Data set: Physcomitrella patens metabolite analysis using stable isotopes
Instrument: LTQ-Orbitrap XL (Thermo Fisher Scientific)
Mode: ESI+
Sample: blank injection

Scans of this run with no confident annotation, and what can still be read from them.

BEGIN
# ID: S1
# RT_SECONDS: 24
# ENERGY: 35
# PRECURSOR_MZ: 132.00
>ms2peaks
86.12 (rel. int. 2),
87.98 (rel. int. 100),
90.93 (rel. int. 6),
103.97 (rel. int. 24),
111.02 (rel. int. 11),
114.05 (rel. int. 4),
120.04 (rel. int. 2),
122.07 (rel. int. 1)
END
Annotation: Reads as inorganic or metal-containing ion. Confidence 0.65.

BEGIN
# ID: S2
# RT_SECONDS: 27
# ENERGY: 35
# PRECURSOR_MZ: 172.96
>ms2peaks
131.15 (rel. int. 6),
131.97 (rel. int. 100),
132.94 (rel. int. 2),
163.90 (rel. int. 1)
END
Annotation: Reads as inorganic or metal-containing ion. Confidence 0.65.

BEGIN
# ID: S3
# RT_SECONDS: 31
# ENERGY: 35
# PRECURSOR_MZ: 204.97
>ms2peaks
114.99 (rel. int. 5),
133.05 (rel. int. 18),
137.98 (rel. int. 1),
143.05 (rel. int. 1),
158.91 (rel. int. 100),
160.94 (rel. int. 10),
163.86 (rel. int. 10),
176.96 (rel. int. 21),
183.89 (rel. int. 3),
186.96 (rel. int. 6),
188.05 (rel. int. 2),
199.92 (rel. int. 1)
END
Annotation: Reads as inorganic or metal-containing ion. Confidence 0.65.

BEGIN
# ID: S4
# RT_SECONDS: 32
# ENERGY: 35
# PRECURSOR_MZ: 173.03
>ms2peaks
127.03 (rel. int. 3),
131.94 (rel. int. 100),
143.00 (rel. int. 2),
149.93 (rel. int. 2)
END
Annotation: Reads as inorganic or metal-containing ion. Confidence 0.65. The spectrum may be mixed.

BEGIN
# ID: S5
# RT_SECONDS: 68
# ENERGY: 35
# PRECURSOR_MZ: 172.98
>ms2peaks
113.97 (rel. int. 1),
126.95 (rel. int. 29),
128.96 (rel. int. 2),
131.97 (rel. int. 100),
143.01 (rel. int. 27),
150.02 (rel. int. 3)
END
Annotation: Reads as inorganic or metal-containing ion. Confidence 0.65. The spectrum may be mixed.

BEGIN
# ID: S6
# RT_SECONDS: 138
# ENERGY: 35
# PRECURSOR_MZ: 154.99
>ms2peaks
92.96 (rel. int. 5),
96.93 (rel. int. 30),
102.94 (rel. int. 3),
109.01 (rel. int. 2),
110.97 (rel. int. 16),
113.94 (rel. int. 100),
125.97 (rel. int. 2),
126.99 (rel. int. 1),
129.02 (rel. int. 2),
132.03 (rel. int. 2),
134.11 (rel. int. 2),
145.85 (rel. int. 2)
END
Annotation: Reads as inorganic or metal-containing ion. Confidence 0.65.

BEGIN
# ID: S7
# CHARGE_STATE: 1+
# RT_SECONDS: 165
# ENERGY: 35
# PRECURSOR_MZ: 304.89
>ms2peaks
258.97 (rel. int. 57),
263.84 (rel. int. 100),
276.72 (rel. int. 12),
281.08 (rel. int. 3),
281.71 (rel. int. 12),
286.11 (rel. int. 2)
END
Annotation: Reads as inorganic or metal-containing ion. Confidence 0.80.

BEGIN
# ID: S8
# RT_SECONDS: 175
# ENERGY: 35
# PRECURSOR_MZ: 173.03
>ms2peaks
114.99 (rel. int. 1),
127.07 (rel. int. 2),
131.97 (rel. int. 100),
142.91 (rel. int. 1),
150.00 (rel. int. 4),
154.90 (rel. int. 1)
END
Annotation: Reads as inorganic or metal-containing ion. Confidence 0.65.

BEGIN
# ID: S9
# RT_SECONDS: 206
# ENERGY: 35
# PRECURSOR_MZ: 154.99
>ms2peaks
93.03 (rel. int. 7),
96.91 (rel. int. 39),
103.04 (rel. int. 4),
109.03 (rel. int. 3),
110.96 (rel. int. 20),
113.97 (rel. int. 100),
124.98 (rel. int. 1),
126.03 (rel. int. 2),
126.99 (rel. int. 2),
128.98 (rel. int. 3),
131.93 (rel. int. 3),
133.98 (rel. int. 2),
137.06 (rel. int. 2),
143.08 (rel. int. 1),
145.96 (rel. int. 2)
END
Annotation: Reads as inorganic or metal-containing ion. Confidence 0.65.

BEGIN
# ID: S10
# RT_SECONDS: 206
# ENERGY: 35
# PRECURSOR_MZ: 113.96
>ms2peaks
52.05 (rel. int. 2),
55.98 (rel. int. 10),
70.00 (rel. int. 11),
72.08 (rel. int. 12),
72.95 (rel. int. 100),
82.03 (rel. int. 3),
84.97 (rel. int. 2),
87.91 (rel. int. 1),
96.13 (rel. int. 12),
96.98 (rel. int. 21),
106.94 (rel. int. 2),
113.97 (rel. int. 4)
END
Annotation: Reads as inorganic or metal-containing ion. Confidence 0.65.

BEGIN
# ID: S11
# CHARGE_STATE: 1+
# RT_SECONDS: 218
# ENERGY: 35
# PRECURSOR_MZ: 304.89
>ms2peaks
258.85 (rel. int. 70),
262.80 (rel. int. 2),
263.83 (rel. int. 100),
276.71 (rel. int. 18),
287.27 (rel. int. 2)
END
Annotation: Reads as inorganic or metal-containing ion. Confidence 0.65.

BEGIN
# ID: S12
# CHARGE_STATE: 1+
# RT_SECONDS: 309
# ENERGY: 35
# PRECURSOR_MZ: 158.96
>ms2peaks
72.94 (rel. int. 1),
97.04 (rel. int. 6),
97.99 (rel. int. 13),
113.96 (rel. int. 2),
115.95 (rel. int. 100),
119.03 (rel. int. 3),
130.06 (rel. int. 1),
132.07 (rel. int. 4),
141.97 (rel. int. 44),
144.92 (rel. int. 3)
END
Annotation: Reads as inorganic or metal-containing ion. Confidence 0.65.

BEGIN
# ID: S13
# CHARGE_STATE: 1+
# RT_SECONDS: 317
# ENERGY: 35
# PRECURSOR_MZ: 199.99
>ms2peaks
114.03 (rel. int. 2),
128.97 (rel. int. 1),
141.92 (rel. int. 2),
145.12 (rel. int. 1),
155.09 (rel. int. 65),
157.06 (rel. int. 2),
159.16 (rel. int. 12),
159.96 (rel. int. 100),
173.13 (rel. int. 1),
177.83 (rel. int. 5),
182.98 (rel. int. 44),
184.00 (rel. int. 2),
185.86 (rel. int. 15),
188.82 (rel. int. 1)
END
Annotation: Reads as inorganic or metal-containing ion. Confidence 0.65.

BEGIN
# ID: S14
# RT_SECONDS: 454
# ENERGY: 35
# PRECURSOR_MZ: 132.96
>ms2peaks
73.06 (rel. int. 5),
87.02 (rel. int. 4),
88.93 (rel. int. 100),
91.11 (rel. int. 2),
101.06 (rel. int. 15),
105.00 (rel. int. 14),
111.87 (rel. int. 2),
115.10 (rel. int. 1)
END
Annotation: Reads as inorganic or metal-containing ion. Confidence 0.80.

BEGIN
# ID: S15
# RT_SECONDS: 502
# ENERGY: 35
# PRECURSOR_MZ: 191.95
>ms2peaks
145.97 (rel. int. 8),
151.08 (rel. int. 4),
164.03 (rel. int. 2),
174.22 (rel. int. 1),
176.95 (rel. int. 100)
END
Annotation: Reads as inorganic or metal-containing ion. Confidence 0.65.
